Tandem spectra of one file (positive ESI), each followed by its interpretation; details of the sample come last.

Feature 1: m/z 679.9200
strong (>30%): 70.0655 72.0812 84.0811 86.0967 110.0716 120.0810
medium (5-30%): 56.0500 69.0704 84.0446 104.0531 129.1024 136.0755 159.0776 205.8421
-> Low-mass fragments fit 129.1024 C6H13N2O+, 120.0810 C8H10N+, 110.0716 C5H8N3+, 86.0967 C5H12N+, 84.0811 C5H10N+, 84.0446 C4H6NO+, 72.0812 C4H10N+, 70.0655 C4H8N+, 69.0704 C5H9+, 56.0500 C3H6N+. Often a marker: 120.0810 (phenylalanine immonium), 110.0716 (histidine immonium), 86.0967 (leucine or isoleucine immonium); isomers are possible. No confident formula. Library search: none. Elutes at 321 s.

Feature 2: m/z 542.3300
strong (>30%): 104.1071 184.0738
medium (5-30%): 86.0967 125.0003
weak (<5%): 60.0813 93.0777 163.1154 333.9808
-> Low-mass fragments fit 104.1071 C5H14NO+, 86.0967 C5H12N+. Often a marker: 104.1071 (choline); isomers are possible. Candidate ion formulas, none certain: C26H49NNaO9+, score 0.48. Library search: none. Elutes at 342 s.

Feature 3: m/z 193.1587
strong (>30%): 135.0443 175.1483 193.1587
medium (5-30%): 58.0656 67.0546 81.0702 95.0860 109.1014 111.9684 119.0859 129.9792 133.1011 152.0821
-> C13H21O+; most likely C13H20O as [M+H]+. No structure assigned. Elutes at 526 s.

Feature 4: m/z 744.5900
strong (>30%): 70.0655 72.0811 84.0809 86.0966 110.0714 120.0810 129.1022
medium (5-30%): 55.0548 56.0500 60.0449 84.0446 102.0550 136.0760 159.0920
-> Low-mass fragments fit 159.0920 C10H11N2+, 136.0760 C8H10NO+, 129.1022 C6H13N2O+, 120.0810 C8H10N+, 110.0714 C5H8N3+, 102.0550 C4H8NO2+, 86.0966 C5H12N+, 84.0809 C5H10N+, 84.0446 C4H6NO+, 72.0811 C4H10N+, 70.0655 C4H8N+, 60.0449 C2H6NO+, 56.0500 C3H6N+, 55.0548 C4H7+. Often a marker: 136.0760 (tyrosine immonium), 120.0810 (phenylalanine immonium), 110.0714 (histidine immonium); isomers are possible. No confident formula. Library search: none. Elutes at 290 s.

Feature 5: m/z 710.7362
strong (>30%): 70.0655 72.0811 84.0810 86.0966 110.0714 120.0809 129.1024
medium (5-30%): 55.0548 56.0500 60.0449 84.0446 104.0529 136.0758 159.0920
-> Low-mass fragments fit 159.0920 C10H11N2+, 136.0758 C8H10NO+, 129.1024 C6H13N2O+, 120.0809 C8H10N+, 110.0714 C5H8N3+, 86.0966 C5H12N+, 84.0810 C5H10N+, 84.0446 C4H6NO+, 72.0811 C4H10N+, 70.0655 C4H8N+, 60.0449 C2H6NO+, 56.0500 C3H6N+, 55.0548 C4H7+. Often a marker: 136.0758 (tyrosine immonium), 120.0809 (phenylalanine immonium), 110.0714 (histidine immonium); isomers are possible. No confident formula. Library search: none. Elutes at 284 s.

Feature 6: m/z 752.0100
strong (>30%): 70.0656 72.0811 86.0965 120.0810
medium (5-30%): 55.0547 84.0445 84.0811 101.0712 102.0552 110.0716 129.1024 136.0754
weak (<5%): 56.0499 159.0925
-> Low-mass fragments fit 129.1024 C6H13N2O+, 120.0810 C8H10N+, 110.0716 C5H8N3+, 102.0552 C4H8NO2+, 101.0712 C4H9N2O+, 86.0965 C5H12N+, 84.0811 C5H10N+, 84.0445 C4H6NO+, 72.0811 C4H10N+, 70.0656 C4H8N+, 55.0547 C4H7+. Often a marker: 120.0810 (phenylalanine immonium), 110.0716 (histidine immonium), 86.0965 (leucine or isoleucine immonium); isomers are possible. No confident formula. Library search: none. Elutes at 315 s.

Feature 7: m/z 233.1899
strong (>30%): 233.1904 [C16H25O+ precursor]
medium (5-30%): 81.0701 [C6H9+] 95.0857 [C7H11+] 109.1015 [C8H13+] 121.1016 [C9H13+] 217.1600
weak (<5%): 57.0704 [C4H9+] 59.0496 [C3H7O+] 67.0547 [C5H7+] 79.0547 [C6H7+] 93.0700 [C7H9+] 135.1165 [C10H15+ (loss of C6H10O)] 147.0517 149.1117
-> The ion is C16H25O+. (p = 1.00). Elutes at 409 s.
Candidates for C16H24O [M+H]+, with the chance of each: 0.07 1-(2,6,6-Trimethyl-2-cyclohexen-1-yl)-1,6-heptadien-3-one, C=CCCC(=O)C=CC1C(C)=CCCC1(C)C; 0.05 2,6-ditert-butyl-4-ethenylphenol, C=Cc1cc(C(C)(C)C)c(O)c(C(C)(C)C)c1; 0.88 none of these

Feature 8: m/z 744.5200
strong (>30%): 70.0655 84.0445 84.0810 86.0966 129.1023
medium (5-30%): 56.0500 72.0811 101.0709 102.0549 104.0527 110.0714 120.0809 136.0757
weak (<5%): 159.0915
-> Low-mass fragments fit 136.0757 C8H10NO+, 129.1023 C6H13N2O+, 120.0809 C8H10N+, 110.0714 C5H8N3+, 102.0549 C4H8NO2+, 101.0709 C4H9N2O+, 86.0966 C5H12N+, 84.0810 C5H10N+, 84.0445 C4H6NO+, 72.0811 C4H10N+, 70.0655 C4H8N+, 56.0500 C3H6N+. Often a marker: 120.0809 (phenylalanine immonium), 110.0714 (histidine immonium), 86.0966 (leucine or isoleucine immonium); isomers are possible. No confident formula. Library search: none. Elutes at 268 s.

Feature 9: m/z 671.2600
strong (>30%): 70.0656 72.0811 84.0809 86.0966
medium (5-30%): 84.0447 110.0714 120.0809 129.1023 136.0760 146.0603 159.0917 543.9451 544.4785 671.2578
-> Low-mass fragments fit 159.0917 C10H11N2+, 136.0760 C8H10NO+, 129.1023 C6H13N2O+, 120.0809 C8H10N+, 110.0714 C5H8N3+, 86.0966 C5H12N+, 84.0809 C5H10N+, 84.0447 C4H6NO+, 72.0811 C4H10N+, 70.0656 C4H8N+. Often a marker: 136.0760 (tyrosine immonium), 120.0809 (phenylalanine immonium), 110.0714 (histidine immonium); isomers are possible. Candidate ion formulas, none certain: C37H39N2O10+, score 0.15. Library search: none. Elutes at 245 s.

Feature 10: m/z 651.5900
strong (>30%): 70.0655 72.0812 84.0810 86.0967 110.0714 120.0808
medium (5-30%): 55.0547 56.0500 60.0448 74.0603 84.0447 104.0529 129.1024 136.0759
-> Low-mass fragments fit 136.0759 C8H10NO+, 129.1024 C6H13N2O+, 120.0808 C8H10N+, 110.0714 C5H8N3+, 86.0967 C5H12N+, 84.0810 C5H10N+, 84.0447 C4H6NO+, 74.0603 C3H8NO+, 72.0812 C4H10N+, 70.0655 C4H8N+, 60.0448 C2H6NO+, 56.0500 C3H6N+, 55.0547 C4H7+. Often a marker: 136.0759 (tyrosine immonium), 120.0808 (phenylalanine immonium), 110.0714 (histidine immonium); isomers are possible. No confident formula. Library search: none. Elutes at 303 s.

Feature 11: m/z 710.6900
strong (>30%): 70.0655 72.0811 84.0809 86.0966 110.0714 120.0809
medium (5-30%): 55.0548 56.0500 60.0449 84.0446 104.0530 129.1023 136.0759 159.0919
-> Low-mass fragments fit 159.0919 C10H11N2+, 136.0759 C8H10NO+, 129.1023 C6H13N2O+, 120.0809 C8H10N+, 110.0714 C5H8N3+, 86.0966 C5H12N+, 84.0809 C5H10N+, 84.0446 C4H6NO+, 72.0811 C4H10N+, 70.0655 C4H8N+, 60.0449 C2H6NO+, 56.0500 C3H6N+, 55.0548 C4H7+. Often a marker: 136.0759 (tyrosine immonium), 120.0809 (phenylalanine immonium), 110.0714 (histidine immonium); isomers are possible. No confident formula. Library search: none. Elutes at 285 s.

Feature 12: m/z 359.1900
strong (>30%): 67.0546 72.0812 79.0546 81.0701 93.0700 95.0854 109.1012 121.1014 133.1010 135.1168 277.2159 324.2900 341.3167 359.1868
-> Low-mass fragments fit 135.1168 C10H15+, 133.1010 C10H13+, 121.1014 C9H13+, 109.1012 C8H13+, 95.0854 C7H11+, 93.0700 C7H9+, 81.0701 C6H9+, 79.0546 C6H7+, 72.0812 C4H10N+, 67.0546 C5H7+. No confident formula. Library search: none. Elutes at 275 s.

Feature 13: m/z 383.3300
strong (>30%): 97.0649 [C6H9O+] 109.0650 [C7H9O+] 383.3317 [C27H43O+ precursor]
medium (5-30%): 69.0703 [C5H9+] 81.0701 [C6H9+] 83.0494 [C5H7O+] 95.0858 [C7H11+] 109.1010 [C8H13+] 123.0805 [C8H11O+] 123.1175 [C9H15+] 133.8524 288.8499
-> [M+H]+ of C27H42O; best candidate, uncertain: CC(C)=CCCC(C)C1CCC2C3CC=C4CC(=O)CCC4(C)C3CCC12C. Class: Steroids and steroid derivatives. (p = 0.64). Elutes at 362 s.
Candidates for C27H42O [M+H]+, with the chance of each: 0.64 CC(C)=CCCC(C)C1CCC2C3CC=C4CC(=O)CCC4(C)C3CCC12C; 0.36 none of these

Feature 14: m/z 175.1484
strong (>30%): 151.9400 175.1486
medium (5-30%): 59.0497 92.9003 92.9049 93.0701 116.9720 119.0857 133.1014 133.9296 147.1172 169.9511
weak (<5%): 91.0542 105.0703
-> Ion formula probably C13H19+. Another ion of the same compound would help confirm this. Much of the strong signal is not assigned to this ion. Elutes at 526 s.

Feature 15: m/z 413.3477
strong (>30%): 413.3493 [C22H45N4O3+ precursor]
medium (5-30%): 70.0656 [C4H8N+] 95.0855 [C7H11+] 109.1016 [C8H13+] 112.0872 [C5H10N3+] 115.0864 [C5H11N2O+] 116.0705 [C5H10NO2+] 123.1487 135.1171 [C10H15+] 158.0930 [C6H12N3O2+] 175.1197 [C6H15N4O2+] 175.1476 [C13H19+] 215.1797 [C16H23+]
weak (<5%): 123.1389
-> Tentatively C16:0 N-Acyl Arginine, CCCCCCCCCCCCCCCC(=O)NC(CCCN=C(N)N)C(=O)O or a related isomer (C22H44N4O3, [M+H]+). Class: Carboxylic acids and derivatives. (p = 0.68). Elutes at 357 s.
Candidates for C22H44N4O3 [M+H]+, with the chance of each: 0.35 C16:0 N-Acyl Arginine, CCCCCCCCCCCCCCCC(=O)NC(CCCN=C(N)N)C(=O)O; 0.11 CCCCCCCCCCCCCCCC(=O)N(CCCC(N)C(=O)O)C(=N)N; 0.54 none of these

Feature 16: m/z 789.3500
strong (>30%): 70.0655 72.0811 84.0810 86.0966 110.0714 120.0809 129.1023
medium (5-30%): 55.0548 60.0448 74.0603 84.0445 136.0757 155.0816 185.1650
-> Low-mass fragments fit 155.0816 C7H11N2O2+, 136.0757 C8H10NO+, 129.1023 C6H13N2O+, 120.0809 C8H10N+, 110.0714 C5H8N3+, 86.0966 C5H12N+, 84.0810 C5H10N+, 84.0445 C4H6NO+, 74.0603 C3H8NO+, 72.0811 C4H10N+, 70.0655 C4H8N+, 60.0448 C2H6NO+, 55.0548 C4H7+. Often a marker: 120.0809 (phenylalanine immonium), 110.0714 (histidine immonium), 86.0966 (leucine or isoleucine immonium); isomers are possible. No confident formula. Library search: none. Elutes at 271 s.

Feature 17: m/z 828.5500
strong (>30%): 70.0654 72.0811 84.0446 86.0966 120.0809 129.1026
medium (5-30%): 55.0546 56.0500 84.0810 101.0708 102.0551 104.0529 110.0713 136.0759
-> Low-mass fragments fit 136.0759 C8H10NO+, 129.1026 C6H13N2O+, 120.0809 C8H10N+, 110.0713 C5H8N3+, 102.0551 C4H8NO2+, 101.0708 C4H9N2O+, 86.0966 C5H12N+, 84.0810 C5H10N+, 84.0446 C4H6NO+, 72.0811 C4H10N+, 70.0654 C4H8N+, 56.0500 C3H6N+, 55.0546 C4H7+. Often a marker: 136.0759 (tyrosine immonium), 120.0809 (phenylalanine immonium), 110.0713 (histidine immonium); isomers are possible. No confident formula. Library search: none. Elutes at 333 s.

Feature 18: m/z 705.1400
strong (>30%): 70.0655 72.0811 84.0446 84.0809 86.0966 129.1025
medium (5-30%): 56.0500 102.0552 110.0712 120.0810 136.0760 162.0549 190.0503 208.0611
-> Low-mass fragments fit 136.0760 C8H10NO+, 129.1025 C6H13N2O+, 120.0810 C8H10N+, 110.0712 C5H8N3+, 102.0552 C4H8NO2+, 86.0966 C5H12N+, 84.0809 C5H10N+, 84.0446 C4H6NO+, 72.0811 C4H10N+, 70.0655 C4H8N+, 56.0500 C3H6N+. Often a marker: 136.0760 (tyrosine immonium), 120.0810 (phenylalanine immonium), 110.0712 (histidine immonium); isomers are possible. No confident formula. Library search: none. Elutes at 263 s.

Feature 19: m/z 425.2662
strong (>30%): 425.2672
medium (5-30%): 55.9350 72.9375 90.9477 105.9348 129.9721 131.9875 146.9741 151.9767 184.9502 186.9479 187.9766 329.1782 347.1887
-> Ion formula probably C20H42O7P+. Another ion of the same compound would help confirm this. Elutes at 458 s.

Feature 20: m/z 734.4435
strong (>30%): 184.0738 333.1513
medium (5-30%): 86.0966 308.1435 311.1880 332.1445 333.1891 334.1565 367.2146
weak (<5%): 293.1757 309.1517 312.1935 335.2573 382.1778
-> Low-mass fragments fit 86.0966 C5H12N+. Candidate ion formulas, none certain: C38H65NNaO11+, score 0.15. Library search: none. Elutes at 420 s.

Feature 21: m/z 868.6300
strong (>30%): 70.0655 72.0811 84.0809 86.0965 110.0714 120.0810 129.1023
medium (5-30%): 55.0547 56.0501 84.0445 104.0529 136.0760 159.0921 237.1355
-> Low-mass fragments fit 159.0921 C10H11N2+, 136.0760 C8H10NO+, 129.1023 C6H13N2O+, 120.0810 C8H10N+, 110.0714 C5H8N3+, 86.0965 C5H12N+, 84.0809 C5H10N+, 84.0445 C4H6NO+, 72.0811 C4H10N+, 70.0655 C4H8N+, 56.0501 C3H6N+, 55.0547 C4H7+. Often a marker: 136.0760 (tyrosine immonium), 120.0810 (phenylalanine immonium), 110.0714 (histidine immonium); isomers are possible. No confident formula. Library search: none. Elutes at 290 s.

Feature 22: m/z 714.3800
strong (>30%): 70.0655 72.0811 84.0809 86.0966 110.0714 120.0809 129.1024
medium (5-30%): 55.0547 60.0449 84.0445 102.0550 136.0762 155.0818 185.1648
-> Low-mass fragments fit 155.0818 C7H11N2O2+, 136.0762 C8H10NO+, 129.1024 C6H13N2O+, 120.0809 C8H10N+, 110.0714 C5H8N3+, 102.0550 C4H8NO2+, 86.0966 C5H12N+, 84.0809 C5H10N+, 84.0445 C4H6NO+, 72.0811 C4H10N+, 70.0655 C4H8N+, 60.0449 C2H6NO+, 55.0547 C4H7+. Often a marker: 120.0809 (phenylalanine immonium), 110.0714 (histidine immonium), 86.0966 (leucine or isoleucine immonium); isomers are possible. No confident formula. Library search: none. Elutes at 275 s.

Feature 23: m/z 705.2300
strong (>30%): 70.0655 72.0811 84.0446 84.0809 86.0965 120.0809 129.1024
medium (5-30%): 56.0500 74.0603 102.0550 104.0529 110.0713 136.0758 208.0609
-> Candidate ion formulas, none certain: C24H41N4O20+, score 0.69. The first would be C24H40N4O20 as [M+H]+. If C24H41N4O20+: fragment formulas: 208.0609 C10H10NO4+, 136.0758 C8H10NO+, 129.1024 C6H13N2O+, 120.0809 C8H10N+, 110.0713 C5H8N3+, 102.0550 C4H8NO2+, 86.0965 C5H12N+, 84.0809 C5H10N+, 84.0446 C4H6NO+, 74.0603 C3H8NO+, 72.0811 C4H10N+, 70.0655 C4H8N+, 56.0500 C3H6N+. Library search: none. Elutes at 266 s.

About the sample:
Source: Mus musculus
Acquired on: Q Exactive
Preparation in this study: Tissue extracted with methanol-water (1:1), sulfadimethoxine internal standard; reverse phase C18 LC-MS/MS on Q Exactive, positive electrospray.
Extract: methanol-water (1:1)
Method: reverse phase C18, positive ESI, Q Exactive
Material: ileum
Project: ABX 3D Mouse Plates 1-16
